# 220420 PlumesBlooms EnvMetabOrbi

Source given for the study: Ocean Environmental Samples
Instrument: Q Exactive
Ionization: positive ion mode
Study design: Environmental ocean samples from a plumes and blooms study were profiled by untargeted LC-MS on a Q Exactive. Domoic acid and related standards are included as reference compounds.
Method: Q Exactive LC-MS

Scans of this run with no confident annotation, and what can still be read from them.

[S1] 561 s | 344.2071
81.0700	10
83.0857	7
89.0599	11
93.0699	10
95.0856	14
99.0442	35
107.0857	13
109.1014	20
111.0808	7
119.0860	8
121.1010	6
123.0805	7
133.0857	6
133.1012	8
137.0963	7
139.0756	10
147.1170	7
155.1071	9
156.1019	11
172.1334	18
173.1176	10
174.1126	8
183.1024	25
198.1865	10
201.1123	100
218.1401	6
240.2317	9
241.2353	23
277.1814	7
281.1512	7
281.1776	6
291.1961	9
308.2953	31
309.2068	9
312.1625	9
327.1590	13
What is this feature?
Ion formula C17H30NO6+; adduct and structure open. A better scan would help confirm this. Estimated probability 0.94.
Assigned peaks: 201.1123: C10H17O4+ | 198.1865: C12H24NO+ | 183.1024: C10H15O3+ | 174.1126: C8H16NO3+ | 173.1176: C9H17O3+ | 172.1334: C9H18NO2+ | 156.1019: C8H14NO2+ | 155.1071: C9H15O2+ | 147.1170: C11H15+ | 139.0756: C8H11O2+ | 137.0963: C9H13O+ | 133.1012: C10H13+ | 133.0857: C6H13O3+ | 123.0805: C8H11O+ | 121.1010: C9H13+ | 119.0860: C9H11+ | 111.0808: C7H11O+ | 109.1014: C8H13+ | 107.0857: C8H11+ | 99.0442: C5H7O2+ | 95.0856: C7H11+ | 93.0699: C7H9+ | 89.0599: C4H9O2+ | 83.0857: C6H11+ | 81.0700: C6H9+

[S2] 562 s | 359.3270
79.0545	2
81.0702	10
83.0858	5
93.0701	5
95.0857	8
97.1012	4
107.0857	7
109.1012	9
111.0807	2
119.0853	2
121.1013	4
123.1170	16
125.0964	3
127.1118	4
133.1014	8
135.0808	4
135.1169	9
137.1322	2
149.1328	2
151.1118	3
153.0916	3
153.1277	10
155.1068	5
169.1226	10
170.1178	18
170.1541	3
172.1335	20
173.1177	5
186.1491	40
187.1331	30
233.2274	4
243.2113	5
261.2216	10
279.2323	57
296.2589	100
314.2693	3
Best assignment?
Tentative composition C20H43N2O3+. The call may need more than this one scan. Estimated probability 0.63.
Assigned peaks: 296.2589: C18H34NO2+ (loss of C2H9NO) | 233.2274: C17H29+ | 187.1331: C10H19O3+ | 186.1491: C10H20NO2+ | 173.1177: C9H17O3+ | 172.1335: C9H18NO2+ | 170.1178: C9H16NO2+ | 169.1226: C10H17O2+ | 155.1068: C9H15O2+ | 153.1277: C10H17O+ | 135.1169: C10H15+ | 135.0808: C9H11O+ | 133.1014: C10H13+ | 127.1118: C8H15O+ | 123.1170: C9H15+ | 121.1013: C9H13+ | 109.1012: C8H13+ | 107.0857: C8H11+ | 95.0857: C7H11+ | 93.0701: C7H9+ | 83.0858: C6H11+ | 81.0702: C6H9+

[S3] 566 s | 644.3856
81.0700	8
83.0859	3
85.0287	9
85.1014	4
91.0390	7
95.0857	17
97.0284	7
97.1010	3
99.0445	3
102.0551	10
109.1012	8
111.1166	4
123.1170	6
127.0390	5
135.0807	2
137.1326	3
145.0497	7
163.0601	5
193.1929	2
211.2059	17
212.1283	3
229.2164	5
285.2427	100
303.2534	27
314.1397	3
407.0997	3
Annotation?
Tentative composition C29H58NO14+.
Assigned peaks: 303.2534: C17H35O4+ | 285.2427: C17H33O3+ | 229.2164: C14H29O2+ | 211.2059: C14H27O+ | 163.0601: C6H11O5+ | 145.0497: C6H9O4+ | 127.0390: C6H7O3+ | 123.1170: C9H15+ | 109.1012: C8H13+ | 97.0284: C5H5O2+ | 95.0857: C7H11+ | 91.0390: C3H7O3+ | 85.1014: C6H13+ | 85.0287: C4H5O2+ | 81.0700: C6H9+

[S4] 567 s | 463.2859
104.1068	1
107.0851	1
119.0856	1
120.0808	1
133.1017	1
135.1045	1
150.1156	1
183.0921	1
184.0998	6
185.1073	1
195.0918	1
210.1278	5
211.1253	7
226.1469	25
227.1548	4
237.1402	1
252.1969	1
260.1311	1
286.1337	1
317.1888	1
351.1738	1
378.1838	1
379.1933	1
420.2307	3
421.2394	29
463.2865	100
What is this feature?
Mass differences fit C3H6 to 421.2394. Formula candidates: C31H35N4+ 0.44. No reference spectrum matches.

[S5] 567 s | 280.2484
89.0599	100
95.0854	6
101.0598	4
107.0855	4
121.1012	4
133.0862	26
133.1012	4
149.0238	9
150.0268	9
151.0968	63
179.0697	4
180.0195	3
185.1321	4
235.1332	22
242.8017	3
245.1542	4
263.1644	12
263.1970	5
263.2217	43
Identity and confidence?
Tentatively 2-[2-(2-octoxyethoxy)ethoxy]ethanol, CCCCCCCCOCCOCCOCCO or a related isomer (C14H30O4, [M+NH4]+). Estimated probability 0.52.
Assigned peaks: 263.2217: C14H31O4+ (loss of NH3) | 151.0968: C6H15O4+ | 133.1012: C10H13+ | 121.1012: C9H13+ | 101.0598: C5H9O2+ | 95.0854: C7H11+
Ranked candidates for C14H30O4 [M+NH4]+: 2-[2-(2-octoxyethoxy)ethoxy]ethanol, CCCCCCCCOCCOCCOCCO: 43% | not listed: 57%

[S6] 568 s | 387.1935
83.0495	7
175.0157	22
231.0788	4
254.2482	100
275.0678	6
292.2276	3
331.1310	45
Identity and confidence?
Likely formula C21H26N2O5 ([M+H]+, ion C21H27N2O5+). Much of the strong signal is not assigned to this ion.

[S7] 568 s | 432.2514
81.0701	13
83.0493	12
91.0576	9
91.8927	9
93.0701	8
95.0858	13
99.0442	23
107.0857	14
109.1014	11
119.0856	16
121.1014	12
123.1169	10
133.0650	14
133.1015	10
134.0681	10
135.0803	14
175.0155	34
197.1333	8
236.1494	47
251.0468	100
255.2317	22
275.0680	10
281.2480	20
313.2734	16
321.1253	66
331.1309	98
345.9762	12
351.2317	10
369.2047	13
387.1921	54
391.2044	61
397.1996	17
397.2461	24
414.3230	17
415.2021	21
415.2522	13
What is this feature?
Low-mass fragments fit 135.0803 C9H11O+, 133.1015 C10H13+, 123.1169 C9H15+, 121.1014 C9H13+, 119.0856 C9H11+, 109.1014 C8H13+, 107.0857 C8H11+, 99.0442 C5H7O2+, 95.0858 C7H11+, 93.0701 C7H9+, 83.0493 C5H7O+, 81.0701 C6H9+. Formula candidates: C21H39NO6P+ 0.11. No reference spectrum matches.

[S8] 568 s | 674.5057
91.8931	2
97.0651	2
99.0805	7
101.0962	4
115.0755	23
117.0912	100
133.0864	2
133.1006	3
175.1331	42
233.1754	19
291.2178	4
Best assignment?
Likely PPG (11), CC(O)COC(C)COC(C)COC(C)COC(C)COC(C)COC(C)COC(C)COC(C)COC(C)COC(C)CO (C33H68O12, [M+NH4]+). Estimated probability 0.71.
Assigned peaks: 233.1754: C12H25O4+ | 175.1331: C9H19O3+ | 117.0912: C6H13O2+ | 115.0755: C6H11O2+ | 101.0962: C6H13O+ | 99.0805: C6H11O+
Ranked candidates for C33H68O12 [M+NH4]+: PPG (11), CC(O)COC(C)COC(C)COC(C)COC(C)COC(C)COC(C)COC(C)COC(C)COC(C)COC(C)CO: 71% | not listed: 29%
